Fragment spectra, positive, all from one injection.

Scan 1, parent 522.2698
81.0701;35 C6H9+ | 93.0699;39 C7H9+ | 95.0855;46 C7H11+ | 99.0440;33 C5H7O2+ | 105.0700;34 C8H9+ | 107.0856;58 C8H11+ | 109.0649;39 C7H9O+ | 109.1011;42 C8H13+ | 119.0855;57 C9H11+ | 121.1011;38 | 123.0803;40 C8H11O+ | 133.1010;45 C10H13+ | 135.0804;40 C9H11O+ | 145.1013;33 C11H13+ | 147.1169;39 C11H15+ | 149.0960;33 C10H13O+ | 159.1166;46 C12H15+ | 161.0960;43 C11H13O+ | 165.0904;34 C10H13O2+ | 171.1167;30 C13H15+ | 173.0956;43 C12H13O+ | 173.1324;35 C13H17+ | 175.1114;32 C12H15O+ | 177.0912;32 C11H13O2+ | 187.1111;44 C13H15O+ | 189.1277;38 C13H17O+ | 191.1073;30 C12H15O2+ | 205.1218;32 C13H17O2+ | 217.1217;32 C14H17O2+ | 441.2242;33 | 454.1394;57 | 459.2376;37 C26H35O7+ (loss of CH5NO2) | 469.2088;60 | 472.1498;100 | 487.2267;97 | 505.2431;51 C27H37O9+ (loss of NH3)
Interpretation: The ion is C27H40NO9+. Estimated probability 0.98. Elutes at 503 s.

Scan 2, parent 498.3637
79.0544;2 | 81.0699;4 C6H9+ | 85.0648;2 | 89.0598;6 C4H9O2+ | 93.0699;2 | 95.0492;2 | 95.0856;5 C7H11+ | 100.1121;5 | 105.0701;2 | 107.0856;3 | 109.0647;2 | 109.1012;3 | 113.0959;2 | 119.0853;3 | 121.1011;2 | 123.0807;2 | 123.1166;1 | 133.0859;3 | 133.1007;2 | 135.1170;2 | 144.1019;4 | 145.1008;2 | 147.1166;2 | 149.0965;1 | 157.1011;2 | 159.1170;2 | 162.1127;2 | 173.1327;1 | 184.0737;2 | 199.1692;100 C12H23O2+ | 213.1271;1 | 236.1492;12 C10H22NO5+ | 237.1516;3 | 238.1541;2 | 463.2469;2 | 480.3606;3
Interpretation: Best ion formula, uncertain: C24H52NO9+. This spectrum alone may not be enough to confirm it. Estimated probability 0.71. Elutes at 605 s.

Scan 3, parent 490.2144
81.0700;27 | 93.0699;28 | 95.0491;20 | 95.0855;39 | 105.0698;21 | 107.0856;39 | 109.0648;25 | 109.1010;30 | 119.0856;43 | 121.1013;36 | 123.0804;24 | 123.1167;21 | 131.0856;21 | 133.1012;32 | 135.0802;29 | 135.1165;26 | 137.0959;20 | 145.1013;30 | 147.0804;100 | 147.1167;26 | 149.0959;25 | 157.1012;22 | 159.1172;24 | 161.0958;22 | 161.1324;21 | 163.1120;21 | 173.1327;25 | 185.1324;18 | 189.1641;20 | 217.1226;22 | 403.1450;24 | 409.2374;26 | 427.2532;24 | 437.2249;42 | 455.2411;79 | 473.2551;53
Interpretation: Small ions: 173.1327 C13H17+, 163.1120 C11H15O+, 161.1324 C12H17+, 161.0958 C11H13O+, 159.1172 C12H15+, 157.1012 C12H13+, 149.0959 C10H13O+, 147.1167 C11H15+, 145.1013 C11H13+, 137.0959 C9H13O+, 135.1165 C10H15+, 135.0802 C9H11O+, 133.1012 C10H13+, 131.0856 C10H11+, 123.1167 C9H15+, 123.0804 C8H11O+, 119.0856 C9H11+, 109.1010 C8H13+, 109.0648 C7H9O+, 107.0856 C8H11+, 105.0698 C8H9+, 95.0855 C7H11+, 95.0491 C6H7O+, 93.0699 C7H9+, 81.0700 C6H9+. No formula scored well. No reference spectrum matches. Elutes at 568 s.

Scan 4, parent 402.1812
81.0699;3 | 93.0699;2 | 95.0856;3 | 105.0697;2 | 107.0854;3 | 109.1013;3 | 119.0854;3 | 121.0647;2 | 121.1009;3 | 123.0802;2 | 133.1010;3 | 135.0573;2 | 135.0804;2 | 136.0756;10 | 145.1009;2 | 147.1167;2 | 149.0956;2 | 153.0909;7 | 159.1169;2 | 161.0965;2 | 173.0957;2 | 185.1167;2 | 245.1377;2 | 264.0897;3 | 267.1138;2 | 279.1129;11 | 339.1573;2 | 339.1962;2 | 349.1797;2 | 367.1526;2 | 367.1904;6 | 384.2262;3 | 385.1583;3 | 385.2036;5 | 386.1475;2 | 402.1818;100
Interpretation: Tentative formulas, best first: C24H24N3O3+ (score 0.87, explains 75%). The first would be C24H23N3O3 as [M+H]+. Assuming C24H24N3O3+: main product ions: 279.1129 C17H15N2O2+, 185.1167 C10H17O3+, 173.0957 C12H13O+, 161.0965 C11H13O+, 159.1169 C12H15+, 153.0909 C9H13O2+, 149.0956 C10H13O+, 147.1167 C11H15+, 145.1009 C11H13+, 136.0756 C8H10NO+, 135.0804 C9H11O+, 133.1010 C10H13+, 123.0802 C8H11O+, 121.0647 C8H9O+, 119.0854 C9H11+, 109.1013 C8H13+, 107.0854 C8H11+, 105.0697 C8H9+, 95.0856 C7H11+, 93.0699 C7H9+, 81.0699 C6H9+. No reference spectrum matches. Elutes at 546 s.

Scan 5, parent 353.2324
81.0700;32 C6H9+ | 87.0807;19 C5H11O+ | 93.0699;23 C7H9+ | 95.0856;39 C7H11+ | 97.0649;13 C6H9O+ | 105.0701;21 C8H9+ | 107.0856;31 C8H11+ | 109.0648;15 C7H9O+ | 109.1013;27 C8H13+ | 119.0855;23 C9H11+ | 121.1013;29 | 123.0805;16 C8H11O+ | 123.1170;14 C9H15+ | 124.9998;39 | 131.0855;13 C10H11+ | 133.1011;22 C10H13+ | 135.0441;100 C8H7O2+ | 135.0803;14 C9H11O+ | 135.1168;19 C10H15+ | 137.0962;13 C9H13O+ | 145.1013;18 C11H13+ | 147.1167;19 C11H15+ | 149.1325;22 C11H17+ | 157.1011;13 C12H13+ (loss of C8H20O5) | 159.1170;19 C12H15+ (loss of C8H18O5) | 169.0259;15 | 171.1166;15 C13H15+ (loss of C7H18O5) | 173.1326;14 C13H17+ (loss of C7H16O5) | 213.0527;22 | 221.1535;63 C14H21O2+ (loss of C6H12O3) | 272.2096;14 | 290.2195;15 | 335.1639;14 | 335.2011;13 | 335.2225;14 C20H31O4+ (loss of H2O) | 336.2249;26
Interpretation: Ion C20H33O5+, likely [M+H]+ of C20H32O5; structure open. Estimated probability 0.79. Elutes at 609 s.

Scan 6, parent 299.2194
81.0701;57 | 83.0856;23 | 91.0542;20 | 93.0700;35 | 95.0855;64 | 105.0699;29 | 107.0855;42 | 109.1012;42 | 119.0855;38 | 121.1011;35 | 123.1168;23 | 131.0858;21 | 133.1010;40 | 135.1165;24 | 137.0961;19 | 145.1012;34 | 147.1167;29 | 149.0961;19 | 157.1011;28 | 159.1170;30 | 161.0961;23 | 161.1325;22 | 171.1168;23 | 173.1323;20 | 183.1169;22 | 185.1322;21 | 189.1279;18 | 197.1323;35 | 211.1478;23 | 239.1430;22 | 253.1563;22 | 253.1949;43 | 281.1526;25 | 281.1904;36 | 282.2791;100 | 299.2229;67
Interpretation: Small ions: 95.0855 C7H11+, 93.0700 C7H9+, 91.0542 C7H7+, 83.0856 C6H11+, 81.0701 C6H9+. No formula scored well. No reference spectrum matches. Elutes at 603 s.

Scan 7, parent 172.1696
81.0701;2 C6H9+ (loss of C4H13NO) | 88.0758;17 C4H10NO+ (loss of C6H12) | 93.0574;4 | 94.0732;1 | 100.0837;2 | 102.0910;9 C5H12NO+ (loss of C5H10) | 109.1011;15 C8H13+ (loss of C2H9NO) | 112.0758;1 | 116.1070;2 C6H14NO+ (loss of C4H8) | 119.0857;1 | 126.0912;2 | 131.0861;2 | 137.0968;1 | 140.1150;4 | 157.0969;2 | 172.1695;100 precursor
Interpretation: Ion C10H22NO+, likely [M+H]+ of C10H21NO; structure open. A better scan would help confirm this. Estimated probability 0.92. Elutes at 546 s.
Candidates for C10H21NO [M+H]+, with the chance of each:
0.11 Decanamide, CCCCCCCCCC(N)=O
0.06 N,N-Dimethyloctanamide, CCCCCCCC(=O)N(C)C
0.83 other

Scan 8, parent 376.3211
79.0545;5 C6H7+ | 81.0701;23 C6H9+ | 83.0857;16 C6H11+ | 87.0442;7 C4H7O2+ | 89.0597;5 | 91.0542;4 | 93.0699;15 C7H9+ | 95.0855;36 C7H11+ | 97.0651;3 | 97.1012;5 C7H13+ | 104.0706;30 C4H10NO2+ | 105.0697;4 | 107.0855;33 C8H11+ | 109.0648;3 | 109.1012;31 C8H13+ | 111.0805;4 | 119.0855;9 C9H11+ | 121.1012;32 | 123.1168;14 C9H15+ | 125.0961;7 C8H13O+ | 133.1012;4 | 135.1168;100 C10H15+ | 137.1325;5 C10H17+ | 149.0959;3 | 149.1326;23 C11H17+ | 151.0966;7 | 153.1275;7 C10H17O+ | 172.1332;31 C9H18NO2+ | 191.1794;37 C14H23+ (loss of C10H19NO2) | 209.1904;6 C14H25O+ (loss of C10H17NO) | 253.2168;5 C16H29O2+ (loss of C8H13N) | 341.1744;3 | 341.2118;7 | 359.1857;6 | 359.2181;5 | 376.3214;58 precursor
Interpretation: The ion is C24H42NO2+. A better scan would help confirm this. Estimated probability 0.97. Elutes at 585 s.

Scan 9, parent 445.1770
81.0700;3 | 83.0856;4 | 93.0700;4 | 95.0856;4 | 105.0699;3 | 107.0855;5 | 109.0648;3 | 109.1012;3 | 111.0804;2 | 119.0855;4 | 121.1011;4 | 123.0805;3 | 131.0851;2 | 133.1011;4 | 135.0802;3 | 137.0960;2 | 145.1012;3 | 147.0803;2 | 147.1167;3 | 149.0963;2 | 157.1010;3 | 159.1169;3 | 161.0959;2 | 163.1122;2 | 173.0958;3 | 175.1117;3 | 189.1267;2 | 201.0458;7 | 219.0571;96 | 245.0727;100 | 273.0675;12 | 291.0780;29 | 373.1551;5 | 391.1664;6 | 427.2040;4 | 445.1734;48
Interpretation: Small ions: 107.0855 C8H11+. Tentative formulas, best first: C24H30O6P+ (score 0.14, explains 93%). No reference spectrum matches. Elutes at 545 s.

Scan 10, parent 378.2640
81.0700;33 C6H9+ | 93.0699;29 C7H9+ | 95.0494;23 C6H7O+ | 95.0855;47 C7H11+ | 105.0698;25 C8H9+ | 107.0856;38 C8H11+ | 109.0649;25 C7H9O+ | 109.1012;34 C8H13+ | 111.0804;53 C7H11O+ | 119.0852;29 C9H11+ | 121.1013;35 | 129.0909;23 C7H13O2+ | 131.0857;27 C10H11+ | 133.1010;43 C10H13+ | 135.0805;24 C9H11O+ | 135.1168;23 C10H15+ | 145.1012;38 C11H13+ | 147.1168;28 C11H15+ | 157.1011;28 C12H13+ | 159.1168;29 C12H15+ | 161.0963;30 C11H13O+ | 171.1173;27 C13H15+ | 183.1169;30 C14H15+ (loss of C8H21NO4) | 185.1328;26 C14H17+ (loss of C8H19NO4) | 283.1693;28 C19H23O2+ (loss of C3H13NO2) | 297.1847;37 C20H25O2+ (loss of C2H11NO2) | 301.1800;24 C19H25O3+ (loss of C3H11NO) | 315.1585;23 | 315.1956;50 C20H27O3+ (loss of C2H9NO) | 325.1797;32 | 325.2163;80 C22H29O2+ (loss of 2 H2O + NH3) | 343.1532;34 | 343.1905;100 | 343.2271;27 C22H31O3+ (loss of H2O + NH3) | 361.1633;42 | 361.2012;76
Interpretation: The ion is C22H36NO4+. Estimated probability 1.00. Elutes at 554 s.

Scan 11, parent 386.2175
81.0700;5 C6H9+ | 93.0699;10 C7H9+ | 95.0856;6 C7H11+ | 105.0699;5 C8H9+ | 107.0855;11 C8H11+ | 109.1012;7 C8H13+ | 119.0855;14 C9H11+ | 121.1011;4 | 131.0854;7 C10H11+ | 135.0803;14 C9H11O+ | 137.0961;20 C9H13O+ | 145.1011;5 C11H13+ | 147.0804;7 C10H11O+ | 153.0910;12 C9H13O2+ | 161.0962;5 C11H13O+ | 161.1325;7 C12H17+ | 165.0910;51 C10H13O2+ | 167.1067;10 C10H15O2+ | 171.1168;35 C13H15+ | 173.1324;13 C13H17+ | 177.0909;4 C11H13O2+ | 189.1273;45 C13H17O+ (loss of C6H15NO6) | 191.1429;8 C13H19O+ (loss of C6H13NO6) | 199.1116;29 C14H15O+ (loss of C5H17NO6) | 201.1272;6 C14H17O+ (loss of C5H15NO6) | 207.1015;5 C12H15O3+ (loss of C7H17NO4) | 217.1224;73 | 219.1381;9 C14H19O2+ (loss of C5H13NO5) | 227.1069;5 | 235.1328;18 C14H19O3+ (loss of C5H13NO4) | 245.1172;63 | 249.1485;29 C15H21O3+ (loss of C4H11NO4) | 263.1277;100 | 277.1432;13 C16H21O4+ (loss of C3H11NO3) | 281.1382;41 C15H21O5+ (loss of C4H11NO2) | 295.1541;34 C16H23O5+ (loss of C3H9NO2)
Interpretation: Ion C19H32NO7+, likely [M+NH4]+ of C19H28O7; structure open. Class: Prenol lipids. Estimated probability 0.96. Elutes at 554 s.

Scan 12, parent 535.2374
81.0699;6 C6H9+ | 87.0441;45 C4H7O2+ | 93.0699;7 C7H9+ | 95.0854;7 C7H11+ | 105.0548;9 C4H9O3+ | 105.0700;6 C8H9+ | 107.0854;8 C8H11+ | 109.0648;6 C7H9O+ | 109.1011;8 C8H13+ | 119.0858;7 C9H11+ | 121.0647;6 C8H9O+ | 121.1010;8 | 123.0805;6 C8H11O+ | 133.1011;6 C10H13+ | 135.0805;7 C9H11O+ | 137.0959;6 C9H13O+ | 145.1013;6 C11H13+ | 147.1166;5 C11H15+ | 149.0956;7 C10H13O+ | 155.0703;100 C8H11O3+ | 158.1540;9 | 159.0804;6 C11H11O+ | 159.1169;6 C12H15+ | 161.0959;6 C11H13O+ | 165.0908;6 C10H13O2+ | 171.1168;5 C13H15+ | 173.0812;24 C8H13O4+ | 173.1325;5 C13H17+ | 175.1118;5 C12H15O+ | 187.1110;7 C13H15O+ | 189.1272;6 C13H17O+ | 191.0911;10 C8H15O5+ | 241.1066;6 C12H17O5+ | 259.1163;14 | 500.2355;6 | 535.2352;10 precursor
Interpretation: [M+H]+ of C24H38O13, probably CC(O)CC(=O)OC(C)CC(=O)OC(C)CC(=O)OC(C)CC(=O)OC(C)CC(=O)OC(C)CC(=O)O. Estimated probability 0.71. Elutes at 486 s.
Candidates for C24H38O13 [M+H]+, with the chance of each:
0.71 CC(O)CC(=O)OC(C)CC(=O)OC(C)CC(=O)OC(C)CC(=O)OC(C)CC(=O)OC(C)CC(=O)O
0.29 other

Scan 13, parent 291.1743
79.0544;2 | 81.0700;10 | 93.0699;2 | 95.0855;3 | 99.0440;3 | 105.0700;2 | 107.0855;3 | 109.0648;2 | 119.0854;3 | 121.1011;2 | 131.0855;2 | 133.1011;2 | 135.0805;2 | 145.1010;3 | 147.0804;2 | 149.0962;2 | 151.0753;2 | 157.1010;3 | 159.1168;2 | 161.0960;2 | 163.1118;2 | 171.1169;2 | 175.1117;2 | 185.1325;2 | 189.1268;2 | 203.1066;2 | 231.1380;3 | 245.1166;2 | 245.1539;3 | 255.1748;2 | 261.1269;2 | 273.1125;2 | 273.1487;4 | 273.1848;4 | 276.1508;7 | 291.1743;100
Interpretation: Small ions: 171.1169 C13H15+, 159.1168 C12H15+, 157.1010 C12H13+, 145.1010 C11H13+, 135.0805 C9H11O+, 133.1011 C10H13+, 131.0855 C10H11+, 119.0854 C9H11+, 109.0648 C7H9O+, 107.0855 C8H11+, 105.0700 C8H9+, 99.0440 C5H7O2+, 95.0855 C7H11+, 93.0699 C7H9+, 81.0700 C6H9+, 79.0544 C6H7+. No formula scored well. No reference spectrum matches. Elutes at 469 s.

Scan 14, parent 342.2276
81.0701;41 C6H9+ | 93.0698;33 C7H9+ | 95.0492;41 C6H7O+ | 95.0854;63 C7H11+ | 97.0648;60 C6H9O+ | 99.0439;28 C5H7O2+ | 107.0857;61 C8H11+ | 109.0647;36 C7H9O+ | 109.1011;37 C8H13+ | 119.0855;44 C9H11+ | 121.1010;40 | 127.0752;30 C7H11O2+ | 133.1011;47 C10H13+ | 135.0806;45 C9H11O+ | 142.1225;29 C8H16NO+ | 147.0806;31 C10H11O+ (loss of C8H21NO4) | 147.1172;28 C11H15+ (loss of C7H17NO5) | 149.0961;31 C10H13O+ (loss of C8H19NO4) | 153.0912;29 C9H13O2+ (loss of C9H19NO3) | 159.1169;37 C12H15+ (loss of C6H17NO5) | 163.1117;27 C11H15O+ (loss of C7H17NO4) | 167.1067;29 C10H15O2+ (loss of C8H17NO3) | 177.0910;28 C11H13O2+ (loss of C7H19NO3) | 189.1262;32 | 195.1015;28 C11H15O3+ (loss of C7H17NO2) | 205.1229;33 | 217.1225;55 | 231.1379;59 C15H19O2+ (loss of C3H13NO3) | 233.1176;39 | 261.1856;36 C17H25O2+ (loss of CH7NO3) | 271.1695;45 C18H23O2+ (loss of H9NO3) | 289.1795;83 C18H25O3+ (loss of 2 H2O + NH3) | 307.1544;39 | 307.1904;100 C18H27O4+ (loss of H2O + NH3) | 324.1614;53 | 325.2006;34 C18H29O5+ (loss of NH3)
Interpretation: Best ion formula, uncertain: C18H32NO5+. Estimated probability 0.82. Elutes at 488 s.

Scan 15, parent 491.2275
81.0701;15 C6H9+ | 93.0698;15 C7H9+ | 95.0855;15 C7H11+ | 105.0698;15 C8H9+ | 107.0855;22 C8H11+ | 109.0648;14 C7H9O+ | 109.1013;15 C8H13+ | 119.0857;16 C9H11+ | 121.1011;18 | 123.0804;21 C8H11O+ | 133.1011;13 C10H13+ | 135.0803;16 C9H11O+ | 147.0803;16 C10H11O+ | 149.0957;13 C10H13O+ | 151.0756;14 C9H11O2+ | 159.1168;13 C12H15+ | 161.0961;15 C11H13O+ | 175.0755;15 C11H11O2+ | 175.1122;13 C12H15O+ | 177.0911;13 C11H13O2+ | 225.0915;22 C15H13O2+ | 251.1068;35 C17H15O2+ | 269.1176;15 C17H17O3+ | 281.1177;13 C18H17O3+ | 293.1537;18 C20H21O2+ (loss of C6H14O7) | 321.1486;30 | 339.1592;21 C21H23O4+ (loss of C5H12O5) | 357.1707;13 | 367.1527;35 | 385.1641;40 C22H25O6+ (loss of C4H10O3) | 403.1743;14 C22H27O7+ (loss of C4H8O2) | 409.1974;18 | 427.2091;17 | 455.2016;35 | 473.2154;100 | 491.2253;37 precursor
Interpretation: The ion is C26H35O9+. Estimated probability 0.96. Elutes at 452 s.

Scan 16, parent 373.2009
81.0700;15 C6H9+ | 93.0698;12 C7H9+ | 95.0492;11 C6H7O+ | 95.0856;17 C7H11+ | 105.0698;12 C8H9+ | 107.0855;17 C8H11+ | 109.0648;14 C7H9O+ | 109.1012;14 C8H13+ | 119.0853;17 C9H11+ | 121.1009;11 | 123.0804;12 C8H11O+ | 133.1013;14 C10H13+ | 135.0805;11 C9H11O+ | 145.1012;11 C11H13+ | 149.0960;11 C10H13O+ | 157.1012;11 C12H13+ | 159.1169;11 C12H15+ | 161.0961;12 C11H13O+ | 171.1165;12 C13H15+ | 173.0961;10 C12H13O+ | 191.0854;25 C15H11+ (loss of C7H18O5) | 239.1433;10 C17H19O+ (loss of C5H10O4) | 255.0575;14 | 267.1381;12 C18H19O2+ (loss of C4H10O3) | 273.0675;74 | 295.1689;11 C20H23O2+ (loss of C2H6O3) | 309.1483;11 C20H21O3+ (loss of C2H8O2) | 309.1849;21 C21H25O2+ (loss of CH2O2 + H2O) | 313.1437;12 C19H21O4+ (loss of C3H8O) | 313.1801;11 C20H25O3+ (loss of C2H4O2) | 327.1591;15 C20H23O4+ (loss of C2H6O) | 327.1954;20 C21H27O3+ (loss of CH2O2) | 337.1799;13 C22H25O3+ (loss of 2 H2O) | 355.1520;32 | 355.1912;41 C22H27O4+ (loss of H2O) | 373.2015;100 precursor
Interpretation: Best ion formula, uncertain: C22H29O5+. Estimated probability 0.79. Elutes at 480 s.

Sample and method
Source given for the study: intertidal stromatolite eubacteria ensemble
MS platform: Q Exactive
Preparation in this study: Water filtered, solid-phase extracted (PPL), eluted with methanol; reverse-phase C18 LC-MS on Q Exactive, positive electrospray.
Setting: stromatolite barrage pool
Site: S4
Material: pool water (dissolved organic matter)
Extract: methanol (100%)
Method: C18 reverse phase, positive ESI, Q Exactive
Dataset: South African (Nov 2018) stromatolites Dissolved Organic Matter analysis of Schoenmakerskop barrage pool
